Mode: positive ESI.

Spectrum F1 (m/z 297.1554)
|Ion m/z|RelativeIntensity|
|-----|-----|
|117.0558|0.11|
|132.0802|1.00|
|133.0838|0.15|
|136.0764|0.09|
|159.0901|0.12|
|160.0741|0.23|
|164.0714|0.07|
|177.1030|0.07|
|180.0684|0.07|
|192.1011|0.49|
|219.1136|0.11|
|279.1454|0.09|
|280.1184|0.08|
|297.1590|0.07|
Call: Best ion formula, uncertain: C13H21N4O4+. (p = 0.58). Retention time: 0.9 min.
Peaks:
132.0802 C9H10N+
136.0764 C8H10NO+
164.0714 C9H10NO2+
177.1030 C10H13N2O+
192.1011 C11H14NO2+
219.1136 C12H15N2O2+ (loss of CH6N2O2)
279.1454 C13H19N4O3+ (loss of H2O)
297.1590 C13H21N4O4+ (precursor)
Possible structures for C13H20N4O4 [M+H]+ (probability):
0.15 COC(=O)C(CCCNC(=N)N)n1c(C=O)ccc1CO (in silico)
0.85 something else

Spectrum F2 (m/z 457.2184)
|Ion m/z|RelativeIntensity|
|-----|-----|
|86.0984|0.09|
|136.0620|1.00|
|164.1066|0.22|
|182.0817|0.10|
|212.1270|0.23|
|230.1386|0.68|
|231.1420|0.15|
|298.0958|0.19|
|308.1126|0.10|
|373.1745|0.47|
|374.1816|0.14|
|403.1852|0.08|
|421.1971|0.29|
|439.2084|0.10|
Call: Likely formula C21H32N2O9 ([M+H]+, ion C21H33N2O9+). This scan alone may not settle the call. (p = 0.85). Retention time: 1.0 min.
Peaks:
164.1066 C10H14NO+
182.0817 C9H12NO3+
230.1386 C11H20NO4+
308.1126 C15H18NO6+
373.1745 C17H27NO8+•
374.1816 C17H28NO8+ (loss of C4H5NO)
403.1852 C21H27N2O6+ (loss of 3 H2O)
421.1971 C21H29N2O7+ (loss of 2 H2O)
439.2084 C21H31N2O8+ (loss of H2O)

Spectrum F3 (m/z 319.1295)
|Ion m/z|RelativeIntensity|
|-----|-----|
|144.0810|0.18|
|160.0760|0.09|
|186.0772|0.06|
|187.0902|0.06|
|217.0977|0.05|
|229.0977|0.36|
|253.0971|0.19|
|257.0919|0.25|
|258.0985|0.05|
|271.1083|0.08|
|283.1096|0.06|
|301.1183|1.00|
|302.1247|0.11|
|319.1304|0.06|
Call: Likely formula C16H18N2O5 ([M+H]+, ion C16H19N2O5+). (p = 0.83). Retention time: 1.2 min.
Peaks:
144.0810 C10H10N+
160.0760 C10H10NO+
217.0977 C12H13N2O2+
229.0977 C13H13N2O2+ (loss of C3H6O3)
253.0971 C15H13N2O2+ (loss of CH6O3)
257.0919 C14H13N2O3+ (loss of C2H6O2)
271.1083 C15H15N2O3+ (loss of CH4O2)
301.1183 C16H17N2O4+ (loss of H2O)
319.1304 C16H19N2O5+ (precursor)

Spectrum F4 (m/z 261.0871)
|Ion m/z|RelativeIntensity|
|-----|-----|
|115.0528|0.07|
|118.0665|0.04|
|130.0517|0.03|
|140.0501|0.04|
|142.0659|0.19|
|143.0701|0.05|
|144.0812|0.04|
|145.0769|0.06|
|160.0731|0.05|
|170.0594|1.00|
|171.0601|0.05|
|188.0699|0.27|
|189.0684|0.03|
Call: [M+H]+ of C13H12N2O4; best candidate, uncertain: O=C(O)C1Cc2c([nH]c3ccccc23)C(C(=O)O)N1. (p = 0.59). Retention time: 1.7 min.
Peaks:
140.0501 C10H6N+
142.0659 C10H8N+
144.0812 C10H10N+
145.0769 C9H9N2+
170.0594 C11H8NO+ (loss of C2H5NO3)
188.0699 C11H10NO2+ (loss of C2H3NO2)
Possible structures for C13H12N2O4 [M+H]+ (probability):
0.59 O=C(O)C1Cc2c([nH]c3ccccc23)C(C(=O)O)N1
0.41 something else

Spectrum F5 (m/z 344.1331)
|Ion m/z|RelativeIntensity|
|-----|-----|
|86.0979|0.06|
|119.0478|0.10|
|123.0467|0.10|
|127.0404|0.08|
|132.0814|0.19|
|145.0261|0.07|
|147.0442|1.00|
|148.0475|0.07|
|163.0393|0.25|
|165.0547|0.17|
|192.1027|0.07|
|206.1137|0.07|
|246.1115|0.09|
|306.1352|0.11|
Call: [M+NH4]+ of C15H18O8; a weak lead is Coumaroyl Hexoside, O=C(C=Cc1ccc(O)cc1)OC1OC(CO)C(O)C(O)C1O or something close to it. (p = 0.51). Retention time: 1.8 min.
Peaks:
147.0442 C9H7O2+
163.0393 C9H7O3+
165.0547 C9H9O3+
192.1027 C11H14NO2+
Possible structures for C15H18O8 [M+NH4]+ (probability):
0.51 Coumaroyl Hexoside, O=C(C=Cc1ccc(O)cc1)OC1OC(CO)C(O)C(O)C1O
0.05 O=C(C=Cc1ccccc1O)OC1OC(CO)C(O)C(O)C1O
0.04 O=C(C=Cc1ccc(O)cc1)OCC1OC(O)C(O)C(O)C1O
0.04 O=C(O)C=Cc1ccc(OC2OC(CO)C(O)C(O)C2O)cc1
0.36 something else

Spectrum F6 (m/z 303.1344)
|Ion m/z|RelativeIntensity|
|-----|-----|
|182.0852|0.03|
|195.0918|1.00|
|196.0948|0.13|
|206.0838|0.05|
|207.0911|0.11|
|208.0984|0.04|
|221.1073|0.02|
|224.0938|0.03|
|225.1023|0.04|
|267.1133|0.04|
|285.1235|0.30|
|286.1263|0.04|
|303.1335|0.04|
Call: [M+H]+ of C16H18N2O4; best candidate, uncertain: Aspergillspin B, OCC(O)C(O)CC(O)c1nccc2c1[nH]c1ccccc12. (p = 0.63). Retention time: 2.3 min.
Peaks:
195.0918 C13H11N2+
207.0911 C14H11N2+ (loss of C2H8O4)
267.1133 C16H15N2O2+ (loss of 2 H2O)
285.1235 C16H17N2O3+ (loss of H2O)
303.1335 C16H19N2O4+ (precursor)
Possible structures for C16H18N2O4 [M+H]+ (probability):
0.63 Aspergillspin B, OCC(O)C(O)CC(O)c1nccc2c1[nH]c1ccccc12
0.37 something else

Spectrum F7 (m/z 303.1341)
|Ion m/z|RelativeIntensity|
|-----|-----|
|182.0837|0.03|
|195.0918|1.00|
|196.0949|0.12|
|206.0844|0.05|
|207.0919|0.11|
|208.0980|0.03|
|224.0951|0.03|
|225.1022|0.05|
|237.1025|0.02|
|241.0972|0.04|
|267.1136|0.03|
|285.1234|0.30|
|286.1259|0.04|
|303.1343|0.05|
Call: [M+H]+ of C16H18N2O4; best candidate, uncertain: Aspergillspin B, OCC(O)C(O)CC(O)c1nccc2c1[nH]c1ccccc12. Likely class: Harmala alkaloids. (p = 0.63). Retention time: 2.7 min.
Peaks:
195.0918 C13H11N2+
207.0919 C14H11N2+ (loss of C2H8O4)
225.1022 C14H13N2O+ (loss of C2H6O3)
285.1234 C16H17N2O3+ (loss of H2O)
303.1343 C16H19N2O4+ (precursor)
Possible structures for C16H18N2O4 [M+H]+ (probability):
0.63 Aspergillspin B, OCC(O)C(O)CC(O)c1nccc2c1[nH]c1ccccc12
0.37 something else

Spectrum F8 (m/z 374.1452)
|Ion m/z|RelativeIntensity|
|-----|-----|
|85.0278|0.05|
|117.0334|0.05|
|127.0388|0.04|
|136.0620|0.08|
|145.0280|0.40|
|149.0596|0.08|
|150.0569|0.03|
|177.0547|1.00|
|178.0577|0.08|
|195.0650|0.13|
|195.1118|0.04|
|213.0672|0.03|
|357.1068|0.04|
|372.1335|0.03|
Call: [M+NH4]+ of C16H20O9; a weak lead is COc1cc(C=CC(=O)O)ccc1OC1OC(CO)C(O)C(O)C1O or something close to it. Likely class: Organooxygen compounds. (p = 0.53). Retention time: 2.9 min.
Peaks:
85.0278 C4H5O2+
117.0334 C8H5O+
145.0280 C9H5O2+
149.0596 C9H9O2+
177.0547 C10H9O3+
195.0650 C10H11O4+
Possible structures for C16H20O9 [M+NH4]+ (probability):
0.36 COc1cc(C=CC(=O)O)ccc1OC1OC(CO)C(O)C(O)C1O
0.12 Feruloyl Hexoside, COc1cc(C=CC(=O)OC2OC(CO)C(O)C(O)C2O)ccc1O
0.52 something else

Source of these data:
Source given for the study: food metagenome
Acquired on: maXis
Preparation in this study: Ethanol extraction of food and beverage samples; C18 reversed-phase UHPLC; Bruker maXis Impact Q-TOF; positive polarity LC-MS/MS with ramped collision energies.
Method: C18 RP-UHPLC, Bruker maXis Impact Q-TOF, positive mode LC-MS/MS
Extract: ethanol
Material: food and beverage
Title: Global Foodomics dataset 3500
